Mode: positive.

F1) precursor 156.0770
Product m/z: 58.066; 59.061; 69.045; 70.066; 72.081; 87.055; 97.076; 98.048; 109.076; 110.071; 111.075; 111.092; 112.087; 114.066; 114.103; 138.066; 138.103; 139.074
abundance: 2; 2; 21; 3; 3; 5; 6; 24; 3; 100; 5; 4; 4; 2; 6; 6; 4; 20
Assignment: [M+H]+ of C6H9N3O2, probably histidine, NC(Cc1c[nH]cn1)C(=O)O. RT = 483 s.
Candidates for C6H9N3O2 [M+H]+, with the chance of each: histidine, NC(Cc1c[nH]cn1)C(=O)O: 0.78; none of these: 0.22

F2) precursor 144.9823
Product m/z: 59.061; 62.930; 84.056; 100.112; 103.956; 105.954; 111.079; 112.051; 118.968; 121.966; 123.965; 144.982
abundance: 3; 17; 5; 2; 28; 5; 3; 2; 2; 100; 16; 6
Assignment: Likely inorganic or metal-containing ion. RT = 483 s

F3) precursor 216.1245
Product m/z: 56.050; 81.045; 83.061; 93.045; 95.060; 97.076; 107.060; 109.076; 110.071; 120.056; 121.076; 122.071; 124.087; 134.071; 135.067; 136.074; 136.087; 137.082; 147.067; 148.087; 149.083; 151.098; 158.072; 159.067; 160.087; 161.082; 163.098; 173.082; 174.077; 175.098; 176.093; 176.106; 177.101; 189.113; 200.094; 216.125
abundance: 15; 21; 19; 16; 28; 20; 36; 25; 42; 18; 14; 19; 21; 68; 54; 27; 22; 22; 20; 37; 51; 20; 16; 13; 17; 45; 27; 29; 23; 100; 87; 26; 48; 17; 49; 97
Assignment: Best ion formula, uncertain: C11H14N5+. This scan alone may not settle the call. RT = 483 s

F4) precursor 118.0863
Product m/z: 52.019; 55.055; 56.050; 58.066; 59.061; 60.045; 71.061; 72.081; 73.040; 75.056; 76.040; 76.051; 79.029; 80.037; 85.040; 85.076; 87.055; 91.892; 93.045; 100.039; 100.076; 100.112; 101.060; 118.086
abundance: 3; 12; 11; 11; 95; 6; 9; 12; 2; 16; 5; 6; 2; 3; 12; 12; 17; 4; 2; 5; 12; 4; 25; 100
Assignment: Ion formula C5H12NO2+; adduct and structure open. RT = 484 s

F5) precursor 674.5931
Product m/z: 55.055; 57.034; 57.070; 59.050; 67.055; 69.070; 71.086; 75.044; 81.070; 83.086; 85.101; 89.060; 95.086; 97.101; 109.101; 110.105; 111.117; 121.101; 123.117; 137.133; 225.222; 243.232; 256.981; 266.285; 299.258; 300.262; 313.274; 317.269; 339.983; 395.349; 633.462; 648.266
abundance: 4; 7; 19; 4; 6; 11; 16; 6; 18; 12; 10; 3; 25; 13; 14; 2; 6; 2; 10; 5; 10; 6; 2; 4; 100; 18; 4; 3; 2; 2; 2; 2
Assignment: Best ion formula, uncertain: C39H80NO7+. RT = 485 s

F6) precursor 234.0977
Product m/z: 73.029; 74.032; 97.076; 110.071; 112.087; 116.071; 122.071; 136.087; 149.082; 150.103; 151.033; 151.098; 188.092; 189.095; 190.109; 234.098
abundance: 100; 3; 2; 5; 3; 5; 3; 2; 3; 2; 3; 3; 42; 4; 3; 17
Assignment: Best ion formula, uncertain: C9H16NO6+. RT = 486 s.
Candidates for C9H15NO6 [M+H]+, with the chance of each: 2-[bis(2-formyloxyethyl)amino]ethyl formate, O=COCCN(CCOC=O)CCOC=O: 0.26; none of these: 0.74

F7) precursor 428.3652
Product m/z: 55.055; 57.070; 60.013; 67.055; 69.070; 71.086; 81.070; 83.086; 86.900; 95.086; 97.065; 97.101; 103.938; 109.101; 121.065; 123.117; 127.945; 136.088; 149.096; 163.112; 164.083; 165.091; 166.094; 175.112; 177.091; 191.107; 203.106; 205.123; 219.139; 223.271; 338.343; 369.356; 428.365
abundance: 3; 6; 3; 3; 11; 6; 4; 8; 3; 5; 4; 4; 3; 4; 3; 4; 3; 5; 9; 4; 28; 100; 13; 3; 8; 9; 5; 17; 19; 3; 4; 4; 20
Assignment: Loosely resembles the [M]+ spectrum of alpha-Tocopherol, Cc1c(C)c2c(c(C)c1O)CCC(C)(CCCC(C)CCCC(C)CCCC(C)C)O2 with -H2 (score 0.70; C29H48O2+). Low-mass fragments fit 165.091 C10H13O2+, 149.096 C10H13O+, 69.070 C5H9+. RT = 486 s

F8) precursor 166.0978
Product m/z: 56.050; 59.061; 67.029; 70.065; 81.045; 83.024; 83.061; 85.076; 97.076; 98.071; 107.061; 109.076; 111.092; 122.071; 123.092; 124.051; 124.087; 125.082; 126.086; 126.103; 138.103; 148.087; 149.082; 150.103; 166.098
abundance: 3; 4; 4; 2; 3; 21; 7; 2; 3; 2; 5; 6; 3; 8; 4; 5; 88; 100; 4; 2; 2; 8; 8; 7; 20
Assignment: Likely formula C8H11N3O ([M+H]+, ion C8H12N3O+). RT = 487 s.
Candidates for C8H11N3O [M+H]+, with the chance of each: N-(2,5-dimethylpyrimidin-4-yl)acetamide, CC(=O)Nc1nc(C)ncc1C (in silico): 0.09; CC(=O)Nc1cnc(C)nc1C (in silico): 0.04; CC(=O)Nc1nc(C)cnc1C (in silico): 0.04; none of these: 0.83

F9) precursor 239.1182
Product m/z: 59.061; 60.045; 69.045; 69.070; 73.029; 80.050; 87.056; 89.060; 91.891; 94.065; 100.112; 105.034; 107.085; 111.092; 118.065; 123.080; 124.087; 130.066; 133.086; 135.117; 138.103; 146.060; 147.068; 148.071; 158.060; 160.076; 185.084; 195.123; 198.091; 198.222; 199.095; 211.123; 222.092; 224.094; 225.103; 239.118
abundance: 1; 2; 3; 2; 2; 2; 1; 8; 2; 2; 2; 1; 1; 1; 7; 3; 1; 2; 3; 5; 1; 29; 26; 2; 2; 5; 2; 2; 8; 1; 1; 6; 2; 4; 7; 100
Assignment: Likely formula C15H14N2O ([M+H]+, ion C15H15N2O+). RT = 487 s.
Candidates for C15H14N2O [M+H]+, with the chance of each: 1-methyl-3-(pyridin-4-ylmethyl)-3H-indol-2-one, CN1C(=O)C(Cc2ccncc2)c2ccccc21: 0.10; 1-methyl-3-(pyridin-3-ylmethyl)-3H-indol-2-one, CN1C(=O)C(Cc2cccnc2)c2ccccc21: 0.03; none of these: 0.87

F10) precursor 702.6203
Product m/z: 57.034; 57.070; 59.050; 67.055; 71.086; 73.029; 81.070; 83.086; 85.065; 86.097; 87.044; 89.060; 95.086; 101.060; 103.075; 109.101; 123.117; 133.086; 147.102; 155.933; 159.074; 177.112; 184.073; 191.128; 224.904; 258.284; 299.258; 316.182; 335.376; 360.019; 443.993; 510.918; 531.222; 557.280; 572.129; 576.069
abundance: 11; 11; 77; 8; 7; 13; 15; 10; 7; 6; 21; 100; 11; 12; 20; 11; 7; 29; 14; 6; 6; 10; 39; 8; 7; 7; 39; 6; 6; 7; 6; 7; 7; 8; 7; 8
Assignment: Low-mass fragments fit 133.086 C6H13O3+, 89.060 C4H9O2+, 59.050 C3H7O+. Often a marker: 133.086 (polyethylene glycol unit), 89.060 (polyethylene glycol unit); isomers are possible. RT = 488 s

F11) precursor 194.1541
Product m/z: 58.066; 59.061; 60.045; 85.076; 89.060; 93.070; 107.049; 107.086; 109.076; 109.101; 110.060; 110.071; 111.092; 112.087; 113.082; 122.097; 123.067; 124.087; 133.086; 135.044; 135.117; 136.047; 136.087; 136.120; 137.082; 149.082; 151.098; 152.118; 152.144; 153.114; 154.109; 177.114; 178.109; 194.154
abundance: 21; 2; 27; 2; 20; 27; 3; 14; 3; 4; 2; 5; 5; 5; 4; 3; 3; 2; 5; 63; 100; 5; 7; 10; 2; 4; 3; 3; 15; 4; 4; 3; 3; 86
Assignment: Likely formula C12H19NO ([M+H]+, ion C12H20NO+). RT = 488 s.
Candidates for C12H19NO [M+H]+, with the chance of each: N-(1-adamantyl)acetamide, CC(=O)NC12CC3CC(CC(C3)C1)C2: 0.06; N-(4,7,7-trimethyl-3-bicyclo[4.1.0]hept-4-enyl)acetamide, CC(=O)NC1CC2C(C=C1C)C2(C)C: 0.04; none of these: 0.90

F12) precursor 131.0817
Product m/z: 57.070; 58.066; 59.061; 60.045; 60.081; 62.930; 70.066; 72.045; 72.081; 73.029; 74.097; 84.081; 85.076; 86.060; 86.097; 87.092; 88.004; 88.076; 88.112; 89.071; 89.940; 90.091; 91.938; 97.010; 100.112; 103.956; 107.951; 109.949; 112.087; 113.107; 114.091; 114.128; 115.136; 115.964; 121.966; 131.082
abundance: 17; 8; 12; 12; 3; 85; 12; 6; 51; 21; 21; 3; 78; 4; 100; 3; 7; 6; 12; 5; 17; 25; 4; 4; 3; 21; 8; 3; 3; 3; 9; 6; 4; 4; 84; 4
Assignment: Likely formula C5H10N2O2 ([M+H]+, ion C5H11N2O2+). Much of the strong signal is not assigned to this ion. RT = 489 s

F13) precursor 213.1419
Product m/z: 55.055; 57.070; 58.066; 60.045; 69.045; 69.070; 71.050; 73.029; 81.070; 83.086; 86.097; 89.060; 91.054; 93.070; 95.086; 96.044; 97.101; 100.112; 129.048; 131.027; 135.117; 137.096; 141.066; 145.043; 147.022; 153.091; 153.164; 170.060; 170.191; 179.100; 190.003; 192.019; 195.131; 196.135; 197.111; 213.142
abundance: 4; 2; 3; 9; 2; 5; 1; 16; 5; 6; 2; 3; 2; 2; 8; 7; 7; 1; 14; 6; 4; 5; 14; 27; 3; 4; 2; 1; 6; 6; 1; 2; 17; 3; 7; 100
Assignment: Mass differences fit H2O to 195.131. Low-mass fragments fit 97.101 C7H13+, 95.086 C7H11+, 83.086 C6H11+. RT = 489 s

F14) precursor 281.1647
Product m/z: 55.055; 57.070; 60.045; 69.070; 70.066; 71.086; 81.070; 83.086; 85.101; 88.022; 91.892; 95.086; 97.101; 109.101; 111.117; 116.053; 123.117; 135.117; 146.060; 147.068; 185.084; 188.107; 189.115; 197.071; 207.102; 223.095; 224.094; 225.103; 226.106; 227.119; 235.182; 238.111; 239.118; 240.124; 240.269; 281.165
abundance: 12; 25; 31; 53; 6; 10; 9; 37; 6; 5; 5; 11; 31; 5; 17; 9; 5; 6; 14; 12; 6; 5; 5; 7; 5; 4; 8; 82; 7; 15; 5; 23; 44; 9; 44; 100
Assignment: Best ion formula, uncertain: C18H21N2O+. This scan alone may not settle the call. RT = 490 s

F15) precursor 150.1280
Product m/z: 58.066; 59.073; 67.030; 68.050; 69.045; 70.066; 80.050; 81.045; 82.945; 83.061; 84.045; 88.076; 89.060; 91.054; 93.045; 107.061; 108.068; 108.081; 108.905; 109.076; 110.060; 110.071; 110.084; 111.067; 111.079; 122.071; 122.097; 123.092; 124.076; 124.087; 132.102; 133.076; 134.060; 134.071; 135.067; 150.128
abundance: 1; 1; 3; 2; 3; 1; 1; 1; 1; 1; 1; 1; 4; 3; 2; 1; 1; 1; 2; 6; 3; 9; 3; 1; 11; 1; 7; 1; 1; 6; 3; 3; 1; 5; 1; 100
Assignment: Best ion formula, uncertain: C10H16N+. RT = 490 s

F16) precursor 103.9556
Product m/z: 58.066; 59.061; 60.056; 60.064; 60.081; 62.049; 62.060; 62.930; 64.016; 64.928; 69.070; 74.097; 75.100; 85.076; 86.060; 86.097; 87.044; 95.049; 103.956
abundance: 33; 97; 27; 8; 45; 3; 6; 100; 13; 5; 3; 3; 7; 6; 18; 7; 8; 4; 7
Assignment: Unassigned. RT = 491 s

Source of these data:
Source: Mus musculus
Mass spectrometer: Q Exactive
Study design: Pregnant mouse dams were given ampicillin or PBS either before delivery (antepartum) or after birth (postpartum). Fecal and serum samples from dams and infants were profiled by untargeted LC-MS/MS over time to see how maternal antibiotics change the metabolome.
Method: C18 positive mode DDA Q Exactive
Material: feces
Dataset: Maternal Infant Mouse Antibiotics
